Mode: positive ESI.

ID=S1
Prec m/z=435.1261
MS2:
[435.1259,1000] (C19H24NaO10+ (precursor))
[417.1155,35] (C19H22NaO9+ (H2O lost))
[259.0935,13] (C13H16NaO4+ (C6H8O6 lost))
[317.1952,8]
[394.9188,6]
ID: Best ion formula, uncertain: C19H24NaO10+. (p = 0.82). Collision energy 10.

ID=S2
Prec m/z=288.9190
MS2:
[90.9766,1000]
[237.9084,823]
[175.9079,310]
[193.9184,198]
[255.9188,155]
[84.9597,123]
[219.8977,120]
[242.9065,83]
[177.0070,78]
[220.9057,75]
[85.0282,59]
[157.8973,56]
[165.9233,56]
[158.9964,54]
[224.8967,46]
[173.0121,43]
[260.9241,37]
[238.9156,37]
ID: Likely inorganic or metal-containing ion. (p = 0.80). Collision energy 30.

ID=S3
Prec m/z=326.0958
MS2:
[207.0915,1000] (C14H11N2+ (C3H5NO2S lost))
[235.0865,238] (C15H11N2O+ (C2H5NOS lost))
[221.1072,198] (C15H13N2+ (C2H3NO2S lost))
[195.0916,182] (C13H11N2+ (C4H5NO2S lost))
[198.0371,101] (C12H8NS+ (C5H8N2O2 lost))
[208.0951,73]
[56.0492,62] (C3H6N+)
[219.0916,42] (C15H11N2+ (C2H5NO2S lost))
[196.0756,36]
[250.1338,27]
[106.0649,26]
[159.0915,25]
[283.0537,24]
[117.0571,23]
ID: Best ion formula, uncertain: C17H16N3O2S+. A better scan would help confirm this. (p = 0.78). Collision energy 50.

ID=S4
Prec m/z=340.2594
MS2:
[210.1490,1000] (C12H20NO2+ (C6H14N2O lost))
[227.1756,938] (C12H23N2O2+ (C6H11NO lost))
[100.1120,742] (C6H14N+)
[213.1781,702]
[182.1540,399] (C11H20NO+ (C7H14N2O2 lost))
[209.1650,268] (C12H21N2O+ (C6H13NO2 lost))
[276.7280,209]
[128.0706,197] (C6H10NO2+)
[110.0599,184] (C6H8NO+)
[326.2806,156]
[111.0440,153] (C6H7O2+)
[83.0854,128] (C6H11+)
[211.1525,102]
[226.1916,98] (C12H24N3O+ (C6H10O2 lost))
[140.0706,80] (C7H10NO2+)
[117.1386,74] (C6H17N2+)
[164.1454,72]
[82.0650,71] (C5H8N+)
ID: Best ion formula, uncertain: C18H34N3O3+. (p = 0.50). Collision energy 30.

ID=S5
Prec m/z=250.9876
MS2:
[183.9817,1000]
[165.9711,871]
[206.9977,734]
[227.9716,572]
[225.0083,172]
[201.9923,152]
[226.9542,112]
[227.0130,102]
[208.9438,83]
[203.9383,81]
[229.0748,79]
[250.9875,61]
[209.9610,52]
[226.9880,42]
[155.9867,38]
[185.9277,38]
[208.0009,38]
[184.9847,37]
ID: Likely inorganic or metal-containing ion. (p = 0.80). Collision energy 25.

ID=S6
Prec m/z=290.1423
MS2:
[168.1014,1000] (C9H14NO2+ (C4H10O2S lost))
[212.1100,761] (C11H18NOS+ (C2H6O3 lost))
[154.1221,667] (C9H16NO+ (C4H8O3S lost))
[290.1413,512] (C13H24NO4S+ (precursor))
[132.0108,484] (C4H6NO2S+ (C9H18O2 lost))
[135.0798,443] (C9H11O+ (C4H13NO3S lost))
[93.0692,391] (C7H9+ (C6H15NO4S lost))
[151.0570,368] (C9H11S+ (C4H13NO4 lost))
[273.1156,364] (C13H21O4S+ (NH3 lost))
[186.1484,361] (C10H20NO2+ (C3H4O2S lost))
[244.1363,326] (C12H22NO2S+ (CH2O2 lost))
[97.0100,296] (C5H5S+ (C8H19NO4 lost))
[109.1005,271] (C8H13+ (C5H11NO4S lost))
[86.0051,243] (C3H4NS+)
[76.0208,241] (C2H6NS+)
[169.0676,240] (C9H13OS+ (C4H11NO3 lost))
[166.8661,236]
[230.1207,230] (C11H20NO2S+ (C2H4O2 lost))
ID: Best ion formula, uncertain: C13H24NO4S+. (p = 0.59). Collision energy 30.
Structure candidates for C13H23NO4S [M+H]+, most likely first: CC1CC2NC(=O)COC2CC1S(=O)(=O)C(C)(C)C (0.10); other (0.90)

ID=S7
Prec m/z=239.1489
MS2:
[89.0597,1000] (C4H9O2+ (C6H14O4 lost))
[133.0858,115] (C6H13O3+ (C4H10O3 lost))
[183.0441,79]
[171.0439,67]
[155.0491,59]
[210.9217,56]
[56.9647,50]
[211.0389,43]
[84.9596,34]
[175.0151,33]
[192.9110,24]
[173.0597,24]
[195.0441,24]
[107.0702,24]
[198.0008,23]
[90.0630,20]
ID: Tentatively pentaethylene glycol, OCCOCCOCCOCCOCCO or a related isomer (C10H22O6, [M+H]+). (p = 0.57). Collision energy 30.
Structure candidates for C10H22O6 [M+H]+, most likely first: pentaethylene glycol, OCCOCCOCCOCCOCCO (0.43); 2-[2-[1-[2-(2-hydroxyethoxy)ethoxy]ethoxy]ethoxy]ethanol, CC(OCCOCCO)OCCOCCO (0.04); other (0.53)

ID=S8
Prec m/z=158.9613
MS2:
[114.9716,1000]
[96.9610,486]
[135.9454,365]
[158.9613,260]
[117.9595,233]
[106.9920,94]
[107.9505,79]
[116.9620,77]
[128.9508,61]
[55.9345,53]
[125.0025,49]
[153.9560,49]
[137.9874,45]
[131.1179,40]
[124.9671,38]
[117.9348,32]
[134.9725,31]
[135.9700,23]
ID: Likely inorganic or metal-containing ion. (p = 0.80). Collision energy 10.

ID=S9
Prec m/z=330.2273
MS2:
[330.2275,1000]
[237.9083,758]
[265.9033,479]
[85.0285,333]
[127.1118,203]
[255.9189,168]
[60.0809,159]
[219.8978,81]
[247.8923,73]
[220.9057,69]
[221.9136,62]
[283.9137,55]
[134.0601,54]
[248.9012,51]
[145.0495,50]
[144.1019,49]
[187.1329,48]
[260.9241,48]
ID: Best ion formula, uncertain: C17H32NO5+. Collision energy 25.

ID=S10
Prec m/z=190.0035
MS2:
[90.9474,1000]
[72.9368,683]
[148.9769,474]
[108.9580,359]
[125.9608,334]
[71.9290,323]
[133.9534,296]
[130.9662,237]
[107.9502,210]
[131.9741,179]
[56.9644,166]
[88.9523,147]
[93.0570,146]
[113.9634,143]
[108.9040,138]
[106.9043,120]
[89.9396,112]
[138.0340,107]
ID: Likely inorganic or metal-containing ion. (p = 0.80). Collision energy 50.

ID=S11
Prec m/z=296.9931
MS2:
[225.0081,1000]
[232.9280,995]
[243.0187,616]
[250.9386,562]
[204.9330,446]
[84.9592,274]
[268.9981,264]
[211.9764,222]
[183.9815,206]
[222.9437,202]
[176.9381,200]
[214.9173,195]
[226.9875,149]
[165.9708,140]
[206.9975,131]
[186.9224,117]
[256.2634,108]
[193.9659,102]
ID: Likely inorganic or metal-containing ion. (p = 0.80). Collision energy 30.

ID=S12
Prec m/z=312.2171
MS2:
[85.0281,1000] (C4H5O2+)
[248.9004,187]
[220.9055,171]
[192.9104,153]
[84.9593,125]
[288.9284,113]
[238.9159,97]
[266.9110,96]
[210.9211,94]
[109.1008,92] (C8H13+)
[312.2173,65] (C17H30NO4+ (precursor))
[60.0804,64] (C3H10N+)
[91.0538,55] (C7H7+)
[123.1165,52] (C9H15+ (C8H15NO4 lost))
[151.1114,47] (C10H15O+ (C7H15NO3 lost))
[81.0695,46] (C6H9+)
[253.1433,46] (C14H21O4+ (C3H9N lost))
[174.8999,43]
ID: Best ion formula, uncertain: C17H30NO4+. (p = 0.63). Collision energy 30.

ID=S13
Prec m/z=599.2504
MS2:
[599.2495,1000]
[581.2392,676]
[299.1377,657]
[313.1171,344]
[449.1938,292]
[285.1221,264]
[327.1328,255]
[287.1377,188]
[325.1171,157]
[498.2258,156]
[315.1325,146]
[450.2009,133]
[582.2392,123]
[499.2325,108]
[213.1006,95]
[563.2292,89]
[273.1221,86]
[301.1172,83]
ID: Ion C33H35N4O7+, likely [M+H]+ of C33H34N4O7; structure open. Collision energy 30.

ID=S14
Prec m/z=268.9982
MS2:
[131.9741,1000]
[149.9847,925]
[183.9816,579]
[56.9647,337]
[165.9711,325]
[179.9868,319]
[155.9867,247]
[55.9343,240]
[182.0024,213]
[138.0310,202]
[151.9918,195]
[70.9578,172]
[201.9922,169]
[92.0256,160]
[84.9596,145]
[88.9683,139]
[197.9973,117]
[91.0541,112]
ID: Likely inorganic or metal-containing ion. (p = 0.65). Collision energy 50.

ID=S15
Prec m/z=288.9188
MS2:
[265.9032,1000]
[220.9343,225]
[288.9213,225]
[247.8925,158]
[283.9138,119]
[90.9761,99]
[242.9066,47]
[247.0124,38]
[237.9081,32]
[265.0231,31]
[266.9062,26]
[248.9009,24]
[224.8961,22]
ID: Likely inorganic or metal-containing ion. (p = 0.80). Collision energy 10.

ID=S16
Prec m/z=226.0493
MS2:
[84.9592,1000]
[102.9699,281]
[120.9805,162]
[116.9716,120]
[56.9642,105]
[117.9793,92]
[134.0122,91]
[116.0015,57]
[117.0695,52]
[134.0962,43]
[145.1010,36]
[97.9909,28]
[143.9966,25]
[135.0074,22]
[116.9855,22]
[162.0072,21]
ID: Likely calcium adduct ion: CaC7H12N3O3+. A better scan would help confirm this. (p = 0.76). Collision energy 50.

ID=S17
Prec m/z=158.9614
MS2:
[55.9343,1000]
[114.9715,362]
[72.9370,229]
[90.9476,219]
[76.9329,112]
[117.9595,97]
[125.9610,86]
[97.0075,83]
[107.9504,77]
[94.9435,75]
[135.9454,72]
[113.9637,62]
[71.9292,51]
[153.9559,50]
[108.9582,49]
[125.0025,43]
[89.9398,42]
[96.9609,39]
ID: Likely inorganic or metal-containing ion. (p = 0.80). Collision energy 30.

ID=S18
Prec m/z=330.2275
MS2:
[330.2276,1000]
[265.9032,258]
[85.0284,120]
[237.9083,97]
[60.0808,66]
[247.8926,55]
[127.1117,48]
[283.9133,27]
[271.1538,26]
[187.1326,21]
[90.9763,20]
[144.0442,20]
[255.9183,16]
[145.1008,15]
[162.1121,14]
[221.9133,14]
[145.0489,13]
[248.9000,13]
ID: Best ion formula, uncertain: C17H32NO5+. Collision energy 20.

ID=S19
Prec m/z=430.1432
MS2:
[430.1428,1000] (C21H24N3O5S+ (precursor))
[285.0691,167] (C15H13N2O2S+ (C6H11NO3 lost))
[360.9067,65]
[378.9174,51]
[226.9510,29]
[165.0908,22] (C10H13O2+)
[403.1268,18]
[286.0724,17]
[80.9478,17]
[402.8951,16]
[90.9767,12]
[406.9120,9]
ID: Ion C21H24N3O5S+, likely [M+H]+ of C21H23N3O5S; structure open. Class: Benzothiazepines. A better scan would help confirm this. (p = 0.85). Collision energy 20.

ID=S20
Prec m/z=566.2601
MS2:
[566.2593,1000] (C28H40NO11+ (precursor))
[520.2535,21] (C27H38NO9+ (CH2O2 lost))
[390.2274,9] (C22H32NO5+ (C6H8O6 lost))
[372.2170,8] (C22H30NO4+ (C6H10O7 lost))
ID: Best ion formula, uncertain: C28H40NO11+. A better scan would help confirm this. (p = 0.76). Collision energy 20.

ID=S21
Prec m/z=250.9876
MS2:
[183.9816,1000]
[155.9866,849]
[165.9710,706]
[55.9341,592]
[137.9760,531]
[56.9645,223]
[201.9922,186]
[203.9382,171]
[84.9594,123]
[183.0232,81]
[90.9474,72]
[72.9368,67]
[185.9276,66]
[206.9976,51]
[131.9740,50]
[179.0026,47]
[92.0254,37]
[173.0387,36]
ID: Likely inorganic or metal-containing ion. (p = 0.65). Collision energy 50.

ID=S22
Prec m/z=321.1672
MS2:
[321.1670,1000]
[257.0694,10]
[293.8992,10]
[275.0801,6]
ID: The ion is C16H26NaO5+. A better scan would help confirm this. Collision energy 10.

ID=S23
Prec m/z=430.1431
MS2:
[285.0691,1000] (C15H13N2O2S+ (C6H11NO3 lost))
[311.0847,260] (C17H15N2O2S+ (C4H9NO3 lost))
[286.0724,120]
[128.0706,63] (C6H10NO2+)
[100.0757,51] (C5H10NO+)
[306.8958,41]
[312.0878,32]
[90.9765,31]
[278.9009,30]
[288.8851,28]
[260.0373,28]
[172.0966,27]
[242.0266,27]
[81.0698,27]
[146.0808,27]
[161.1321,27]
[165.0908,25]
[70.0650,23]
ID: Ion C21H24N3O5S+, likely [M+H]+ of C21H23N3O5S; structure open. (p = 0.87). Collision energy 50.

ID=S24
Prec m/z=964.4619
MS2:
[964.4611,1000] (C43H66N9O16+ (precursor))
[799.3827,310] (C34H55N8O14+ (C9H11NO2 lost))
[671.3243,249]
[800.3856,56]
[558.2400,45]
[407.2291,40]
[672.3280,27]
[294.1449,21] (C14H20N3O4+)
[536.2710,18]
[665.3156,17]
[653.3137,11]
[946.4531,9]
[794.3595,8]
[643.3309,7]
[688.3509,7]
[947.4380,7]
ID: Ion C43H66N9O16+, likely [M+H]+ of C43H65N9O16; structure open. A better scan would help confirm this. (p = 0.75). Collision energy 10.

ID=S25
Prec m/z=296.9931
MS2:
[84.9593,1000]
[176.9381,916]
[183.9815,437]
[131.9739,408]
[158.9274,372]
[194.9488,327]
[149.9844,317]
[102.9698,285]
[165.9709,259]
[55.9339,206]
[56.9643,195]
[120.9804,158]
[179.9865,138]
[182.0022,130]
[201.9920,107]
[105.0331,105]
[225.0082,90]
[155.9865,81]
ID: Likely inorganic or metal-containing ion. (p = 0.65). Collision energy 50.

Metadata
Species named by the depositors: Homo sapiens
Study: Recurrent unidentified spectra of human plasma (consensus spectra)
